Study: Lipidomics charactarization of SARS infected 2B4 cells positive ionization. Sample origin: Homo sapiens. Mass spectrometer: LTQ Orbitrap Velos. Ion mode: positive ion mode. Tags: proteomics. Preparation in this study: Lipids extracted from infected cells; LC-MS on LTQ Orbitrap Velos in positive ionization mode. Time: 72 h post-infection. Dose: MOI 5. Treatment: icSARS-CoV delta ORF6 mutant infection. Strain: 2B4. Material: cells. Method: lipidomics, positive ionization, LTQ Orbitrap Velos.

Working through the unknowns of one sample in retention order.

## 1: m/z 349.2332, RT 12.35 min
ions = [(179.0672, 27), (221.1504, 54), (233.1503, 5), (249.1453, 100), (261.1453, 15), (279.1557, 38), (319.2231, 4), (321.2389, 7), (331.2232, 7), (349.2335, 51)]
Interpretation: Ranked ion formulas (unconfirmed): C19H34NaO4+ 0.38.

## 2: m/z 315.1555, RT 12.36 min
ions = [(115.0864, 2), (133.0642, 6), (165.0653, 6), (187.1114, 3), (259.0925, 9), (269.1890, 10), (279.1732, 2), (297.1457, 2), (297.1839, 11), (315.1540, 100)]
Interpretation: Mass differences fit H2O to 297.1457, C4H8 to 259.0925. Small ions: 115.0864 C5H11N2O+.

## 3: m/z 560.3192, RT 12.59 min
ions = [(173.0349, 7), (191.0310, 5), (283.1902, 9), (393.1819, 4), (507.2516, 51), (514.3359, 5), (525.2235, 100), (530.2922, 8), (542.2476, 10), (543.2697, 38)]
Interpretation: Best ion formula, uncertain: C31H46NO8+. A better scan would help confirm this. Much of the strong signal is not assigned to this ion.

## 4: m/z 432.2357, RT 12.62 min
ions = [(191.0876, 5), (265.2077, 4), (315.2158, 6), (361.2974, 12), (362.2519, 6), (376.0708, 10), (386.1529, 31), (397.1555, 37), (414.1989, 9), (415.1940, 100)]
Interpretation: Best ion formula, uncertain: C24H34NO6+. A better scan would help confirm this. Much of the strong signal is not assigned to this ion.

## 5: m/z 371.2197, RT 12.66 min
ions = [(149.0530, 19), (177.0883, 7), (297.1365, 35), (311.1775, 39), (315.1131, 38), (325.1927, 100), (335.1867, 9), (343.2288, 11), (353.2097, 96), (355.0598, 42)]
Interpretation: Best ion formula, uncertain: C23H31O4+. Much of the strong signal is not assigned to this ion.

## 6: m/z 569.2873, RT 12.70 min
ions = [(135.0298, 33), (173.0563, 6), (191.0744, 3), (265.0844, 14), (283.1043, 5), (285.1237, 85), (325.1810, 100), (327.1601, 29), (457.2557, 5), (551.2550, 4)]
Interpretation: Best ion formula, uncertain: C36H41O6+. A better scan would help confirm this.

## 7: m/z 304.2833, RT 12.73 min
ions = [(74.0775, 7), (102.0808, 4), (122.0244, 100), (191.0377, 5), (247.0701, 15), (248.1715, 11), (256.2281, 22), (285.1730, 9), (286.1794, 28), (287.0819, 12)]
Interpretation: Best ion formula, uncertain: C17H38NO3+.

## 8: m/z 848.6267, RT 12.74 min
ions = [(99.0800, 10, "C6H11O+"), (105.0694, 44, "C8H9+"), (115.0749, 28, "C6H11O2+"), (117.0904, 100, "C6H13O2+"), (133.0853, 28, "C6H13O3+"), (147.0798, 10, "C10H11O+"), (157.1216, 10, "C9H17O2+"), (175.1319, 26, "C9H19O3+"), (222.0128, 8), (225.1260, 23, "C16H17O+")]
Interpretation: [M+NH4]+ of C42H86O15, probably CC(O)COC(C)COC(C)COC(C)COC(C)COC(C)COC(C)COC(C)COC(C)COC(C)COC(C)COC(C)COC(C)COC(C)CO. Class: Organooxygen compounds.
Possible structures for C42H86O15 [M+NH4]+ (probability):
  CC(O)COC(C)COC(C)COC(C)COC(C)COC(C)COC(C)COC(C)COC(C)COC(C)COC(C)COC(C)COC(C)COC(C)CO (0.72)
  OCCCOCCCOCCCOCCCOCCCOCCCOCCCOCCCOCCCOCCCOCCCOCCCOCCCOCCCO (0.05)
  other (0.23)

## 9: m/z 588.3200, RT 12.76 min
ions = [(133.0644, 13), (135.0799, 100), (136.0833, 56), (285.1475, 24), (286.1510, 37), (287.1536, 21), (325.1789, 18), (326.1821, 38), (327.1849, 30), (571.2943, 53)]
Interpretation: Best ion formula, uncertain: C36H44NO6+. The selected precursor is its M+2 isotope peak.

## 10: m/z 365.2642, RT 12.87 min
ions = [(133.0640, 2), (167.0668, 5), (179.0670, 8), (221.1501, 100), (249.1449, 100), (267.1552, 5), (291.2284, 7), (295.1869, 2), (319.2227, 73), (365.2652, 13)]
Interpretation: Ranked ion formulas (unconfirmed): C20H36F3O2+ 0.29; C20H38NaO4+ 0.21. Mass differences fit C2H6O to 319.2227.

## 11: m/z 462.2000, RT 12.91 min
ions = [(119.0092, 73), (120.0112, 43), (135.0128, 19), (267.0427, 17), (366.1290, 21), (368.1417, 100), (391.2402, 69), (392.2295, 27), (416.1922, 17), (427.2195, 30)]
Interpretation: Best ion formula, uncertain: C26H28N3O5+. A better scan would help confirm this. Much of the strong signal is not assigned to this ion.

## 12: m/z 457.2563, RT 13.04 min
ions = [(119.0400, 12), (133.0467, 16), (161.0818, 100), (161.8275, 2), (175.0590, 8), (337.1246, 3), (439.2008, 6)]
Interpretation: Best ion formula, uncertain: C27H37O6+. A better scan would help confirm this.

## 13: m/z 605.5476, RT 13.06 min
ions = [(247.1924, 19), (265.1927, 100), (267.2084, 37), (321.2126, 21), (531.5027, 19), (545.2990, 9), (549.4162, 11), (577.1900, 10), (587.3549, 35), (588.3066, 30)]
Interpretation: Ion formula C39H73O4+; adduct and structure open. A better scan would help confirm this.

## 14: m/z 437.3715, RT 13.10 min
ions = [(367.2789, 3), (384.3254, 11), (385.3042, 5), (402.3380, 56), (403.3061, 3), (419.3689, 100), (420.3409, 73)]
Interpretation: Best ion formula, uncertain: C26H49N2O3+. A better scan would help confirm this.

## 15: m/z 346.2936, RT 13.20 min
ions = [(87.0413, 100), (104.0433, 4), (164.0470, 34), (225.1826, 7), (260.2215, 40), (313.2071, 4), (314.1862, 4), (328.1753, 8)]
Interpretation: Ion formula C19H40NO4+; adduct and structure open. A better scan would help confirm this. Much of the strong signal is not assigned to this ion.
